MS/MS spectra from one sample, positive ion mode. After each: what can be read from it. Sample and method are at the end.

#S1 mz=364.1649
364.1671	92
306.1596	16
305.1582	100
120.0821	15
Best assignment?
Best ion formula, uncertain: C21H22N3O3+. RT 2.6 min.

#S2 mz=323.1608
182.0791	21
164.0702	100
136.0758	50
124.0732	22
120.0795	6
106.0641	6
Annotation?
Best ion formula, uncertain: C16H23N2O5+. RT 3.1 min.
Peak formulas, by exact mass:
  164.0702: C9H10NO2+ (loss of C7H13NO3)
  136.0758: C8H10NO+ (loss of C8H13NO4)
  120.0795: C8H10N+
  106.0641: C7H8N+

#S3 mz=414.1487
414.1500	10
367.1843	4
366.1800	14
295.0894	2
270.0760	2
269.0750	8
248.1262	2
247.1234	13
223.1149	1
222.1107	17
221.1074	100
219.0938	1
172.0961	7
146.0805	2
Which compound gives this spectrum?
Likely formula C21H23N3O4S ([M+H]+, ion C21H24N3O4S+). RT 3.5 min.

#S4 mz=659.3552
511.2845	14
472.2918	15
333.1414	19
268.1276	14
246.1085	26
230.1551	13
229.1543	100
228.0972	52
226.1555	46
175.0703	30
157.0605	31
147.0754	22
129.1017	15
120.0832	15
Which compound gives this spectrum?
Low-mass fragments fit 147.0754 C5H11N2O3+. RT 3.5 min.

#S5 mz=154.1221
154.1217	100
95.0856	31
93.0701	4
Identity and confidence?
Ion formula C9H16NO+; adduct and structure open. RT 3.9 min.
Peak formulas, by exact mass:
  154.1217: precursor
  95.0856: C7H11+ (loss of C2H5NO)
  93.0701: C7H9+ (loss of C2H7NO)

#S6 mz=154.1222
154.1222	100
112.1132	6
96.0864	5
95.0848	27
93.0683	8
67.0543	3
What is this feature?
Low-mass fragments fit 95.0848 C7H11+, 67.0543 C5H7+. RT 4.6 min.

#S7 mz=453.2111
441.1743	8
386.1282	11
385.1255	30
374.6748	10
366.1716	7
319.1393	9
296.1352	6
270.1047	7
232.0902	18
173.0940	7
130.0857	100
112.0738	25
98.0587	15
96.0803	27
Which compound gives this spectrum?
Low-mass fragments fit 96.0803 C6H10N+. RT 4.8 min.

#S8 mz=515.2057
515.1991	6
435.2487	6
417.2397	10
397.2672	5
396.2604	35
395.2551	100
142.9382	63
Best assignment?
Best ion formula, uncertain: C29H33ClN2NaO3+. This ion alone may not settle the call. Much of the strong signal is not assigned to this ion. RT 4.8 min.

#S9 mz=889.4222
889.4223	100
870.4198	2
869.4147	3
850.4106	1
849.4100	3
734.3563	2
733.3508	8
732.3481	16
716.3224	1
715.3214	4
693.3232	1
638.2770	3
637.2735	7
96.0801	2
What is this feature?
Likely Ledipasvir, COC(=O)NC(C(=O)N1CC2(CC2)CC1c1ncc(-c2ccc3c(c2)C(F)(F)c2cc(-c4ccc5nc(C6C7CCC(C7)N6C(=O)C(NC(=O)OC)C(C)C)[nH]c5c4)ccc2-3)[nH]1)C(C)C (C49H54F2N8O6, [M+H]+). Likely class: Fluorenes. RT 5.1 min.
Peak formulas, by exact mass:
  889.4223: precursor
  870.4198: C49H55FN8O6+•
  869.4147: C49H54FN8O6+ (loss of HF)
  849.4100: C48H55F2N6O6+ (loss of CN2)
  96.0801: C6H10N+
Ranked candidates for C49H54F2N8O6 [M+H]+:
  Ledipasvir, COC(=O)NC(C(=O)N1CC2(CC2)CC1c1ncc(-c2ccc3c(c2)C(F)(F)c2cc(-c4ccc5nc(C6C7CCC(C7)N6C(=O)C(NC(=O)OC)C(C)C)[nH]c5c4)ccc2-3)[nH]1)C(C)C, p=0.87
  something else, p=0.13

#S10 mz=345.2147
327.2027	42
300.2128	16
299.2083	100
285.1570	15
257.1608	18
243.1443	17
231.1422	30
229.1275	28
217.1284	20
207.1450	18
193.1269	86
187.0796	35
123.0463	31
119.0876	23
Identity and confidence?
Neutral losses: H2O to 327.2027, CH2O2 to 299.2083. RT 6.5 min.

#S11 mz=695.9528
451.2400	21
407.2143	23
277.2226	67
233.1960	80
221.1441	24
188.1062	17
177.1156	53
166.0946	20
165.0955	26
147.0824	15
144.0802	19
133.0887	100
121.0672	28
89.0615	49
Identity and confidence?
Low-mass fragments fit 144.0802 C10H10N+. RT 6.5 min.

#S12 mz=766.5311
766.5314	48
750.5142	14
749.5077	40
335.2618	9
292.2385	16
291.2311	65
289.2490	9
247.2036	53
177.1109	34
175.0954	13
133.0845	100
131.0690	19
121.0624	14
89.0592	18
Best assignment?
Best ion formula, uncertain: C39H76NO13+. RT 6.9 min.
Peak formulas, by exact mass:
  766.5314: precursor
  292.2385: C19H32O2+•
  291.2311: C19H31O2+
  247.2036: C17H27O+
  177.1109: C8H17O4+
  175.0954: C8H15O4+
  133.0845: C6H13O3+
  131.0690: C6H11O3+
  89.0592: C4H9O2+
Ranked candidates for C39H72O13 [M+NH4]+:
  CCCCCCCCCc1ccc(OCCOCCOCCOCCOCCOCCOCCOCCOCCOCCOCCOCCO)cc1, p=0.48
  something else, p=0.52

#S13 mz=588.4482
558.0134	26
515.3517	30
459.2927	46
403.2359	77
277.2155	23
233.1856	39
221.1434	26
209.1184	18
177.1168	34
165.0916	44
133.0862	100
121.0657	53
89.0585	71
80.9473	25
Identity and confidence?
Ion formula C32H62NO8+; adduct and structure open. A better scan would help confirm this. RT 7.8 min.

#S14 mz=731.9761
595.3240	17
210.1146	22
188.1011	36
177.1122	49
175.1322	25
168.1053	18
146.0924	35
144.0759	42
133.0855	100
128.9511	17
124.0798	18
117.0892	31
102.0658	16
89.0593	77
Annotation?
Low-mass fragments fit 144.0759 C5H10N3O2+, 133.0855 C6H13O3+, 89.0593 C4H9O2+. Often a marker: 133.0855 (polyethylene glycol unit), 89.0593 (polyethylene glycol unit); isomers are possible. RT 7.9 min.

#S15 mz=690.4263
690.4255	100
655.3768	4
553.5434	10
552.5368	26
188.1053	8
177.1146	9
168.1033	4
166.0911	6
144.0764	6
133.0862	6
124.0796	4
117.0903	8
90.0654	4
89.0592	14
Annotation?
Best ion formula, uncertain: C31H64NO15+. The call may need more than this one scan. RT 8.0 min.

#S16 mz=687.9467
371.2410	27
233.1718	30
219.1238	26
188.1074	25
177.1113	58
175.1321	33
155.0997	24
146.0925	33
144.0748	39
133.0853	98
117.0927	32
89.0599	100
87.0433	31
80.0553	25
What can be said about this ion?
Low-mass fragments fit 89.0599 C4H9O2+, 87.0433 C4H7O2+. Often a marker: 89.0599 (polyethylene glycol unit); isomers are possible. RT 8.0 min.

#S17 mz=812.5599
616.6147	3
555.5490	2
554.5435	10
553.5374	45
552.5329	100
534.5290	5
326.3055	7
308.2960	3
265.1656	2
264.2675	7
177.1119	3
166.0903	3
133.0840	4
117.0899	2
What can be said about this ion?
Likely formula C41H82NO12P ([M+H]+, ion C41H83NO12P+). RT 8.2 min.
Peak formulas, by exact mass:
  552.5329: C35H70NO3+
  326.3055: C20H40NO2+
  264.2675: C18H34N+

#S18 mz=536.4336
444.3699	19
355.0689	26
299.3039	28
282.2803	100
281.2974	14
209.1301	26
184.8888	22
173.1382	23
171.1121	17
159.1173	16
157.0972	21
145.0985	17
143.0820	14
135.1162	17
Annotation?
Low-mass fragments fit 173.1382 C7H17N4O+, 135.1162 C10H15+. RT 9.4 min.

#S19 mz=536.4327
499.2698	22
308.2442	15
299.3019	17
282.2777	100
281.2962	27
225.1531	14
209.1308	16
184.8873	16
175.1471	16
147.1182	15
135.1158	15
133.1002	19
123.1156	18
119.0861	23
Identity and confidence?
Low-mass fragments fit 135.1158 C10H15+, 133.1002 C10H13+, 123.1156 C9H15+. RT 9.9 min.

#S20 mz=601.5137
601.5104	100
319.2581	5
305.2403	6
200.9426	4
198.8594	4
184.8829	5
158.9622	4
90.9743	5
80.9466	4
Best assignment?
Likely inorganic or metal-containing ion. RT 10.4 min.

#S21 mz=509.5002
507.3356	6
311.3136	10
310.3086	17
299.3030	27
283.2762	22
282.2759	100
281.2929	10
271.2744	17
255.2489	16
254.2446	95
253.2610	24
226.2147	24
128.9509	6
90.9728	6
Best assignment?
Best ion formula, uncertain: C32H65N2O2+. A better scan would help confirm this. Much of the strong signal is not assigned to this ion. RT 10.5 min.

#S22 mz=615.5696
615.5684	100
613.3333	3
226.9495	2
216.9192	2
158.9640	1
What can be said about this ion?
Likely inorganic or metal-containing ion. RT 11.6 min.

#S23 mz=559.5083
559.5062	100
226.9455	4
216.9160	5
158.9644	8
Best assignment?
Likely inorganic or metal-containing ion. RT 11.9 min.

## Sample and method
Organism or sample type: Homo sapiens
MS platform: maXis
Preparation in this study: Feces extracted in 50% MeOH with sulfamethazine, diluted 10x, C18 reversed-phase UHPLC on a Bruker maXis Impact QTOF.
Method: C18 RP-UHPLC, Bruker maXis Impact
Treatment: no buffer
Extract: 50% methanol
Clinical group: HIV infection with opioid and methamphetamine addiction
Material: feces
Data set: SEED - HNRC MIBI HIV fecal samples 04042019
